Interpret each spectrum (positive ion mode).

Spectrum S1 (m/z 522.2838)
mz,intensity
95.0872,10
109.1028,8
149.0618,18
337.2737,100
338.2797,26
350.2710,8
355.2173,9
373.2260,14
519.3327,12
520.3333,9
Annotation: Ion formula probably C24H45NO9P+. Likely class: Glycerophospholipids. (p = 0.77). RT = 6.1 min.
Annotated peaks: m/z 355.2173 C19H31O6+ | m/z 350.2710 C21H36NO3+ | m/z 337.2737 C21H37O3+ | m/z 149.0618 C9H9O2+ | m/z 109.1028 C8H13+ | m/z 95.0872 C7H11+

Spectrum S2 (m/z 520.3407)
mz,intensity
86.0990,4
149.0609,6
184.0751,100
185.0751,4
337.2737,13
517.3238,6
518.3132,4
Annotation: Likely the lipid LPC 18:2 (C26H50NO7P, [M+H]+). (p = 0.82). RT = 6.3 min.
Annotated peaks: m/z 337.2737 C21H37O3+ | m/z 184.0751 C5H15NO4P+ | m/z 149.0609 C9H9O2+ | m/z 86.0990 C5H12N+

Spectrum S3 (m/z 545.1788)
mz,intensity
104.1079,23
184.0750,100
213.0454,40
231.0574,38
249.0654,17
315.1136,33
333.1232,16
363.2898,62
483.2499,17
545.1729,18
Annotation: Low-mass fragments fit 104.1079 C5H14NO+. No confident formula. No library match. RT = 6.3 min

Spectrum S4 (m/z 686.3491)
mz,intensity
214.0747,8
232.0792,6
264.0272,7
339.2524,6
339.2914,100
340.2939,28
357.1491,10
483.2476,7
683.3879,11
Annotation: No confident formula. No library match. RT = 6.3 min

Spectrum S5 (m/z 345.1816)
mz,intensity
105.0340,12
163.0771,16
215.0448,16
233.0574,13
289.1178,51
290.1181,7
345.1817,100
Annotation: Ion C15H31NaO5P+, likely [M+Na]+ of C15H31O5P; structure open. Likely class: Organic phosphonic acids and derivatives. (p = 0.78). RT = 6.5 min.
Annotated peaks: m/z 345.1817 precursor | m/z 289.1178 C11H23NaO5P+ | m/z 233.0574 C7H15NaO5P+ | m/z 215.0448 C7H13NaO4P+ | m/z 163.0771 C10H11O2+
Candidates for C15H31O5P [M+Na]+, with the chance of each: butyl 3-dibutoxyphosphorylpropanoate, CCCCOC(=O)CCP(=O)(OCCCC)OCCCC (0.46) | butyl 2-dibutoxyphosphorylpropanoate, CCCCOC(=O)C(C)P(=O)(OCCCC)OCCCC (0.07) | other (0.47)

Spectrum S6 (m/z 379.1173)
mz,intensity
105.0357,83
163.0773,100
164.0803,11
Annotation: Ion C20H20NaO6+, likely [M+Na]+ of C20H20O6; structure open. Likely class: Benzene and substituted derivatives. A better scan would help confirm this. (p = 0.75). RT = 6.7 min.
Annotated peaks: m/z 163.0773 C10H11O2+ | m/z 105.0357 C7H5O+

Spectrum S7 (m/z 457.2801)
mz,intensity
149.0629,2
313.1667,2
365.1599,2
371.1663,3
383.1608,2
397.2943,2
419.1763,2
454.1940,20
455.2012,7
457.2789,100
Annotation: Ion formula probably C22H42NaO8+. RT = 6.7 min

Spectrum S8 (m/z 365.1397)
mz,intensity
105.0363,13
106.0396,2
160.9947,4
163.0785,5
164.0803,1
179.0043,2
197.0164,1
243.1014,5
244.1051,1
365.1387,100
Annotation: [M+Na]+ of C20H22O5; best candidate, uncertain: Di(propylene glycol) dibenzoate, CC(COCC(C)OC(=O)c1ccccc1)OC(=O)c1ccccc1. Likely class: Benzene and substituted derivatives. (p = 0.54). RT = 6.8 min.
Annotated peaks: m/z 365.1387 precursor | m/z 163.0785 C10H11O2+ | m/z 105.0363 C7H5O+
Candidates for C20H22O5 [M+Na]+, with the chance of each: Di(propylene glycol) dibenzoate, CC(COCC(C)OC(=O)c1ccccc1)OC(=O)c1ccccc1 (0.54) | 2-(2-benzoyloxypropoxy)propyl benzoate, CC(COC(=O)c1ccccc1)OCC(C)OC(=O)c1ccccc1 (0.16) | 2-(1-benzoyloxypropan-2-yloxy)propyl benzoate, CC(COC(=O)c1ccccc1)OC(C)COC(=O)c1ccccc1 (0.07) | other (0.23)

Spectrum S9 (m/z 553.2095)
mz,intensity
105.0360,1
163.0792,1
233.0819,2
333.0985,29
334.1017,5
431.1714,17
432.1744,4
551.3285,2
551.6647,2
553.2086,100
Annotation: Ion formula probably C28H34NaO10+. A better scan would help confirm this. (p = 0.67). RT = 6.8 min.
Annotated peaks: m/z 553.2086 precursor | m/z 105.0360 C7H5O+
Candidates for C28H34O10 [M+Na]+, with the chance of each: bis[2-(2-benzoyloxyethoxy)ethyl] hexanedioate, O=C(CCCCC(=O)OCCOCCOC(=O)c1ccccc1)OCCOCCOC(=O)c1ccccc1 (0.34) | other (0.66)

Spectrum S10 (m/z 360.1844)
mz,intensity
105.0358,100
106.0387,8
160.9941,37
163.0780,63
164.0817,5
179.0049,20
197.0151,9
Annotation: Ion formula probably C20H26NO5+. (p = 0.63). RT = 6.9 min.
Annotated peaks: m/z 163.0780 C10H11O2+ | m/z 105.0358 C7H5O+
Candidates for C20H22O5 [M+NH4]+, with the chance of each: Di(propylene glycol) dibenzoate, CC(COCC(C)OC(=O)c1ccccc1)OC(=O)c1ccccc1 (0.29) | 2-(2-benzoyloxypropoxy)propyl benzoate, CC(COC(=O)c1ccccc1)OCC(C)OC(=O)c1ccccc1 (0.19) | 2-(1-benzoyloxypropan-2-yloxy)propyl benzoate, CC(COC(=O)c1ccccc1)OC(C)COC(=O)c1ccccc1 (0.06) | 3-(3-benzoyloxypropoxy)propyl benzoate, O=C(OCCCOCCCOC(=O)c1ccccc1)c1ccccc1 (0.04) | other (0.42)

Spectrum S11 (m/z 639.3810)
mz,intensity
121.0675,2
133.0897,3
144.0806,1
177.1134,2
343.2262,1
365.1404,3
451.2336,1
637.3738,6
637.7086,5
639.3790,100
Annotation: No confident formula. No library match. RT = 6.9 min

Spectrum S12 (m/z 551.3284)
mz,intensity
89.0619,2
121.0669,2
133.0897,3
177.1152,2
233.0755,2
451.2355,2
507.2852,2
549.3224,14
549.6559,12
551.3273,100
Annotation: Low-mass fragments fit 89.0619 C4H9O2+. No confident formula. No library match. RT = 6.9 min

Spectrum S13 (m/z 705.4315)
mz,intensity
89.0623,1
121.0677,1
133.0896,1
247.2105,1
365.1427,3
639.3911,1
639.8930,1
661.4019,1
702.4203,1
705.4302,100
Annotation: Low-mass fragments fit 89.0623 C4H9O2+. No confident formula. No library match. RT = 7.0 min

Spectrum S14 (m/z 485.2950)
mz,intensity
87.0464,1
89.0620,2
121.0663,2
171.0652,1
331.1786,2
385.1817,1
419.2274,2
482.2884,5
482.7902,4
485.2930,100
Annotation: Low-mass fragments fit 89.0620 C4H9O2+, 87.0464 C4H7O2+. No confident formula. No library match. RT = 7.1 min

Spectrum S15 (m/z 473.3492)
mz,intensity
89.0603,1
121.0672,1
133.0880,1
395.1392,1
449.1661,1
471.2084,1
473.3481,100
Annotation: Ion formula probably C24H50NaO7+. A better scan would help confirm this. (p = 0.64). RT = 7.1 min.
Annotated peaks: m/z 473.3481 precursor | m/z 121.0672 C8H9O+
Candidates for C24H50O7 [M+Na]+, with the chance of each: Hexaethylene glycol monododecyl ether, CCCCCCCCCCCCOCCOCCOCCOCCOCCOCCO (0.29) | other (0.71)

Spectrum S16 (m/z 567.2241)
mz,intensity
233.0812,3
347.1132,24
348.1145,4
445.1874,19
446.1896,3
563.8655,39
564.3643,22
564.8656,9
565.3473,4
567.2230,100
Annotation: Ion formula probably C29H36NaO10+. A better scan would help confirm this. RT = 7.1 min

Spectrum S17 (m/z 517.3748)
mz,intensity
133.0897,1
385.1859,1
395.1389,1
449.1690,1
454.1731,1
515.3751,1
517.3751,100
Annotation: Ion formula probably C26H54NaO8+. A better scan would help confirm this. RT = 7.1 min

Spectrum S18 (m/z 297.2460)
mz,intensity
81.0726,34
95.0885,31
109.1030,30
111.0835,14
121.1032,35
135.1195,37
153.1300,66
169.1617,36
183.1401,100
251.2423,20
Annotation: Ion formula probably C18H33O3+. A better scan would help confirm this. (p = 0.89). RT = 7.1 min.
Annotated peaks: m/z 251.2423 C17H31O+ | m/z 183.1401 C11H19O2+ | m/z 169.1617 C11H21O+ | m/z 153.1300 C10H17O+ | m/z 135.1195 C10H15+ | m/z 121.1032 C9H13+ | m/z 109.1030 C8H13+ | m/z 81.0726 C6H9+

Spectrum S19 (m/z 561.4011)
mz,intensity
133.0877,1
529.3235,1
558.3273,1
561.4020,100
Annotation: Ion formula probably C28H58NaO9+. A better scan would help confirm this. RT = 7.1 min

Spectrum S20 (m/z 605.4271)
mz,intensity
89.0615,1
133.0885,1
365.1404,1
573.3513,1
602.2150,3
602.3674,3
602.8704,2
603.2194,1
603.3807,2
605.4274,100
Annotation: Ion formula probably C32H61O10+. This ion alone may not settle the call. RT = 7.1 min

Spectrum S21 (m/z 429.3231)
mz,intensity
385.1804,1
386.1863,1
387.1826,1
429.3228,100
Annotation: Ion formula probably C22H46NaO6+. A better scan would help confirm this. RT = 7.2 min

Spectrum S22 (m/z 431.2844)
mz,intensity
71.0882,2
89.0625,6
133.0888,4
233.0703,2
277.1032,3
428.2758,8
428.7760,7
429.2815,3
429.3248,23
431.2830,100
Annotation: Low-mass fragments fit 89.0625 C4H9O2+. No confident formula. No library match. RT = 7.2 min

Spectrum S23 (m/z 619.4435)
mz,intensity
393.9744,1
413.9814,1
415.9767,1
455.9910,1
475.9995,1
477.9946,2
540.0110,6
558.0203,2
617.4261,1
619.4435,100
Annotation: The ion is C31H64NaO10+. This ion alone may not settle the call. RT = 7.3 min

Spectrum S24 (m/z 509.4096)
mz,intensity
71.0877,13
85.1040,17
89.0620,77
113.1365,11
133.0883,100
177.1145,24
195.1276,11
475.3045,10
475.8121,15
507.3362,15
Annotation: Ion formula probably C27H57O8+. (p = 0.51). RT = 7.4 min.
Annotated peaks: m/z 71.0877 C5H11+
Candidates for C27H56O8 [M+H]+, with the chance of each: CCCCCCCCCCCCCOCCOCCOCCOCCOCCOCCOCCO (0.18) | CC(C)CCCCCCCCCCOCCOCCOCCOCCOCCOCCOCCO (0.09) | other (0.73)

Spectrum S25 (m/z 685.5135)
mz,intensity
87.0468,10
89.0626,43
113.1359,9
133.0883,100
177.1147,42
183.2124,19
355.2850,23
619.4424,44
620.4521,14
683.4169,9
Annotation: Ion formula probably C35H73O12+. (p = 0.54). RT = 7.5 min.
Annotated peaks: m/z 619.4424 C33H63O10+ | m/z 355.2850 C21H39O4+ | m/z 183.2124 C13H27+ | m/z 177.1147 C8H17O4+ | m/z 133.0883 C6H13O3+ | m/z 87.0468 C4H7O2+
Candidates for C35H72O12 [M+H]+, with the chance of each: CCCCCCCCCCCCCOCCOCCOCCOCCOCCOCCOCCOCCOCCOCCOCCO (0.38) | CC(C)CCCCCCCCCCOCCOCCOCCOCCOCCOCCOCCOCCOCCOCCOCCO (0.03) | other (0.59)

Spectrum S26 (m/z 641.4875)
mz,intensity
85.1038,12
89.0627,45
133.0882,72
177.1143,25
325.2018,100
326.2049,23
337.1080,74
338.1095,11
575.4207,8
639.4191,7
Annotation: Ion C33H69O11+, likely [M+H]+ of C33H68O11; structure open. Likely class: Organooxygen compounds. A better scan would help confirm this. (p = 0.81). RT = 7.5 min.
Annotated peaks: m/z 575.4207 C31H59O9+ | m/z 177.1143 C8H17O4+ | m/z 133.0882 C6H13O3+ | m/z 85.1038 C6H13+
Candidates for C33H68O11 [M+H]+, with the chance of each: C13-Alcohol-10-ethoxylate, CCCCCCCCCCCCCOCCOCCOCCOCCOCCOCCOCCOCCOCCOCCO (0.27) | other (0.73)

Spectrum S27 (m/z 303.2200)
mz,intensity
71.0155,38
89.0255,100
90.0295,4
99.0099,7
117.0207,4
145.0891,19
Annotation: Ion C16H31O5+, likely [M+H]+ of C16H30O5; structure open. A better scan would help confirm this. (p = 0.82). RT = 7.5 min.
Annotated peaks: m/z 145.0891 C7H13O3+ | m/z 117.0207 C4H5O4+ | m/z 99.0099 C4H3O3+ | m/z 89.0255 C3H5O3+
Candidates for C16H30O5 [M+H]+, with the chance of each: dibutyl 2-butoxybutanedioate, CCCCOC(=O)CC(OCCCC)C(=O)OCCCC (0.47) | bis(2-methylpropyl) 2-(2-methylpropoxy)butanedioate, CC(C)COC(=O)CC(OCC(C)C)C(=O)OCC(C)C (0.08) | other (0.45)

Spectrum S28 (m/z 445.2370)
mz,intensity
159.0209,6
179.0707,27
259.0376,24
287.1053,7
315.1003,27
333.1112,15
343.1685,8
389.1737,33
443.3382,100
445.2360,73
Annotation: Ion formula probably C20H39NaO7P+. (p = 0.90). RT = 7.5 min.
Annotated peaks: m/z 445.2360 precursor | m/z 389.1737 C16H31NaO7P+ | m/z 333.1112 C12H23NaO7P+ | m/z 315.1003 C12H21NaO6P+ | m/z 287.1053 C11H21NaO5P+ | m/z 259.0376 C8H13NaO6P+

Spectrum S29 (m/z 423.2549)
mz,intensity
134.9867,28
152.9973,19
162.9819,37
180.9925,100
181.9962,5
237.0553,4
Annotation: [M+H]+ of C20H39O7P; best candidate, uncertain: dibutyl 2-dibutoxyphosphorylbutanedioate, CCCCOC(=O)CC(C(=O)OCCCC)P(=O)(OCCCC)OCCCC. Likely class: Organic phosphonic acids and derivatives. (p = 0.64). RT = 7.5 min.
Annotated peaks: m/z 237.0553 C8H14O6P+ | m/z 180.9925 C4H6O6P+ | m/z 162.9819 C4H4O5P+ | m/z 152.9973 C3H6O5P+ | m/z 134.9867 C3H4O4P+
Candidates for C20H39O7P [M+H]+, with the chance of each: dibutyl 2-dibutoxyphosphorylbutanedioate, CCCCOC(=O)CC(C(=O)OCCCC)P(=O)(OCCCC)OCCCC (0.64) | other (0.36)

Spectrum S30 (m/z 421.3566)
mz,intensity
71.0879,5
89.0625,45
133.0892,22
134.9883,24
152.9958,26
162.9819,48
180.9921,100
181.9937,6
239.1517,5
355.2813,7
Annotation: Ion formula probably C23H49O6+. Much of the strong signal is not assigned to this ion. RT = 7.6 min

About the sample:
Sample origin: Homo sapiens
MS platform: maXis
Study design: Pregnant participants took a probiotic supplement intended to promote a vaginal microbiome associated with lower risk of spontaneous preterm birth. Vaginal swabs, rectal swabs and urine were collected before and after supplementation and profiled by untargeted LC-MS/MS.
This injection: material: vaginal swab; treatment: before probiotic supplement; method: C18 RP-UHPLC, positive, Bruker maXis Impact; clinical group: pregnant
Study: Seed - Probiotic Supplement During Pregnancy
